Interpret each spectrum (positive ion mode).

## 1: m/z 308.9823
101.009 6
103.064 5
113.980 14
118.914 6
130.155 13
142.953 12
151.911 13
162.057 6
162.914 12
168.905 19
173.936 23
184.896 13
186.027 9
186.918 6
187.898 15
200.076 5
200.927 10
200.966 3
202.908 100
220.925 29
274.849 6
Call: Reads as inorganic or metal-containing ion. (p = 0.65). Retention 366 s.

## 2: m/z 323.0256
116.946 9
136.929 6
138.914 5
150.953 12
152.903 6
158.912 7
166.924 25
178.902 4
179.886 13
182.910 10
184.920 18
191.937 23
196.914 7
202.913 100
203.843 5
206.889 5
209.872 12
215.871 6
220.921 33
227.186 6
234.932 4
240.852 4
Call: Reads as inorganic or metal-containing ion. (p = 0.65). Retention 368 s.

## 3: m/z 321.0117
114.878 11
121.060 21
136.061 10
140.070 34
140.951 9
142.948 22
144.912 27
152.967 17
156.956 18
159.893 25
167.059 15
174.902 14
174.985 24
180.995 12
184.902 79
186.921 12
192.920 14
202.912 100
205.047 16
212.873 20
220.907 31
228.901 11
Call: Reads as inorganic or metal-containing ion. (p = 0.65). Retention 368 s.

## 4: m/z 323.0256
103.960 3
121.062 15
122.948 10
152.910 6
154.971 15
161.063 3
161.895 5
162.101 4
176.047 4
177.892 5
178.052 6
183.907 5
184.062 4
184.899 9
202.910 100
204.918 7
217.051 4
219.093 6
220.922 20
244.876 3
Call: Reads as inorganic or metal-containing ion. (p = 0.65). Retention 372 s.

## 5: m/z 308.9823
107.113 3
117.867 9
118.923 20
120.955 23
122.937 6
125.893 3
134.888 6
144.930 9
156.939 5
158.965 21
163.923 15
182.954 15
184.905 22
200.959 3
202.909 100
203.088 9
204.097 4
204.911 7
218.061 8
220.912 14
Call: Reads as inorganic or metal-containing ion. (p = 0.65). Retention 374 s.

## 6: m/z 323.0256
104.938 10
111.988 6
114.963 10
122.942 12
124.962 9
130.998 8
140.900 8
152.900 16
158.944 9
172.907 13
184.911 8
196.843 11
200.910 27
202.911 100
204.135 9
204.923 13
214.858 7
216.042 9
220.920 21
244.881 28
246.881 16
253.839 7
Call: Reads as inorganic or metal-containing ion. (p = 0.65). Retention 376 s.

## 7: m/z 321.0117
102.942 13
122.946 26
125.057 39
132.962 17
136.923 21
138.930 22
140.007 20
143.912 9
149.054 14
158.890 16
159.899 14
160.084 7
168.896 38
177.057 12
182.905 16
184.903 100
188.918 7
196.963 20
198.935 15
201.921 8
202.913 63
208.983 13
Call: Reads as inorganic or metal-containing ion. (p = 0.65). Retention 380 s.

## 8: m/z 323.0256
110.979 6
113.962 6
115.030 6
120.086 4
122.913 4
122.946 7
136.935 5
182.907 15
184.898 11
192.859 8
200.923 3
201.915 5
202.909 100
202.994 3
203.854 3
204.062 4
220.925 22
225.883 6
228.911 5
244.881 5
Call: Reads as inorganic or metal-containing ion. (p = 0.65). Retention 382 s.

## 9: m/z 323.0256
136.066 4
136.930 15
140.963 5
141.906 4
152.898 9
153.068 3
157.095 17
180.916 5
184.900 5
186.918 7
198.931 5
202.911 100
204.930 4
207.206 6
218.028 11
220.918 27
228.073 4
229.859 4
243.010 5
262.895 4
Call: Reads as inorganic or metal-containing ion. (p = 0.65). Retention 394 s.

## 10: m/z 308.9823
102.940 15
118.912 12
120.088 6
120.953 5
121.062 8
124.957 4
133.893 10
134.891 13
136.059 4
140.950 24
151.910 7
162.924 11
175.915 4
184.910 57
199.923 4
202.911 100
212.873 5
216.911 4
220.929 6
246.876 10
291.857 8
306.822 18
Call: Reads as inorganic or metal-containing ion. (p = 0.65). Retention 396 s.

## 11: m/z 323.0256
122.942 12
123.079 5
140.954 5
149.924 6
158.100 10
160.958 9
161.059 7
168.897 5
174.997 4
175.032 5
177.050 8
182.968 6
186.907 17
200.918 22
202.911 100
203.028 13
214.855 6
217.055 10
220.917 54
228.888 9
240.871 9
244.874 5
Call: Reads as inorganic or metal-containing ion. (p = 0.65). Retention 400 s.

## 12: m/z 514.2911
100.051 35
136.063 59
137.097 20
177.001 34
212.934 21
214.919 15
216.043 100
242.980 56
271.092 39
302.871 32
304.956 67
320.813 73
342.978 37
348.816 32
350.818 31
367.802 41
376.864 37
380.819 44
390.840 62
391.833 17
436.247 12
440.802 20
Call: Fragments with one fitting formula: 137.097 C9H13O+, 100.051 C3H6N3O+. Retention 402 s.

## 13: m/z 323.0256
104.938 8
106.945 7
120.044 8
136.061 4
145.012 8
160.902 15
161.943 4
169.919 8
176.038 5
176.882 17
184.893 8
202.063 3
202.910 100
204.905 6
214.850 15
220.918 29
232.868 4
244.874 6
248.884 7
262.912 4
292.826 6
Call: Reads as inorganic or metal-containing ion. (p = 0.65). Retention 406 s.

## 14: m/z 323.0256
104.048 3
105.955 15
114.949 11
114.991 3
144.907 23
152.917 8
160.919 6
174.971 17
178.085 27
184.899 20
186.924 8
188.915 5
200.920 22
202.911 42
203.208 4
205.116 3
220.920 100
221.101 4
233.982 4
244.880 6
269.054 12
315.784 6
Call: Reads as inorganic or metal-containing ion. (p = 0.65). Retention 412 s.

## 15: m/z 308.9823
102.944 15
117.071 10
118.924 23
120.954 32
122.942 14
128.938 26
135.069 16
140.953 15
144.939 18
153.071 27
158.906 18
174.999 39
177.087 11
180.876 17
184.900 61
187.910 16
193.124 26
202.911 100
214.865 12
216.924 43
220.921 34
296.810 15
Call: Reads as inorganic or metal-containing ion. (p = 0.65). Retention 416 s.

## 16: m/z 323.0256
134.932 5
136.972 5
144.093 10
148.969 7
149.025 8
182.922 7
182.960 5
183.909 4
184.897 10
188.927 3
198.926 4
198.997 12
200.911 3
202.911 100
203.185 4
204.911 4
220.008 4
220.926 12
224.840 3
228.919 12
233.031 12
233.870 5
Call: Reads as inorganic or metal-containing ion. (p = 0.65). Retention 423 s.

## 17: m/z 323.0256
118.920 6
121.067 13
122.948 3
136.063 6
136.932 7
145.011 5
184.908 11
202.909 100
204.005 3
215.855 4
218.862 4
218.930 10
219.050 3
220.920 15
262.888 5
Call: Reads as inorganic or metal-containing ion. (p = 0.65). Retention 427 s.

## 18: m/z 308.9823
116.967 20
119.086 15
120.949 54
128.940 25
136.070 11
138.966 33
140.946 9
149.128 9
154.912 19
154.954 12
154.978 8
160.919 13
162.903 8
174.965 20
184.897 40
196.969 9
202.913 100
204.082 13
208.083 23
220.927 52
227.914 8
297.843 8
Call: Reads as inorganic or metal-containing ion. (p = 0.65). Retention 428 s.

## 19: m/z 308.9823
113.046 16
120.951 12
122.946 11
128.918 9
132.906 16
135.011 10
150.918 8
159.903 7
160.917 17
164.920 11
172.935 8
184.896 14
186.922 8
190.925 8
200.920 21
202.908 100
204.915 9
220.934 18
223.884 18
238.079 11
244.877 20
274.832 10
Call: Reads as inorganic or metal-containing ion. (p = 0.65). Retention 430 s.

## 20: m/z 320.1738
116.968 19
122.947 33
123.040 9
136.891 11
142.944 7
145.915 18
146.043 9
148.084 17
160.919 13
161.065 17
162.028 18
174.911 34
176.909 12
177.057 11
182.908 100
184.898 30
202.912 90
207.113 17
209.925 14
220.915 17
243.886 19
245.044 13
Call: No confident match or formula. Retention 433 s.

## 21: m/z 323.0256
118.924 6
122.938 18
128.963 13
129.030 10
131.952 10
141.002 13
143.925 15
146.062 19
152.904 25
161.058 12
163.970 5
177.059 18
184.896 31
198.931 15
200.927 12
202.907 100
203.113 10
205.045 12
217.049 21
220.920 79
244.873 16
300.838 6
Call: Reads as inorganic or metal-containing ion. (p = 0.65). Retention 434 s.

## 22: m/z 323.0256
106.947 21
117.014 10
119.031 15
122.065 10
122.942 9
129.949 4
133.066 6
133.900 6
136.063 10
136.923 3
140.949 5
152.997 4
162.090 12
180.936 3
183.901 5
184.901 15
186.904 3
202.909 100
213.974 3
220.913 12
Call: Reads as inorganic or metal-containing ion. (p = 0.65). Retention 446 s.

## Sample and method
Listed for the study as a whole: Human, Rat, Mouse, Monkey
Instrument: 6530 QTOF/MS
Sample metadata: time: 4 h; material: liver microsomes
Title: sildenafil citrate in vitro metabolism data at human, rat, mouse, monkey, dog microsome
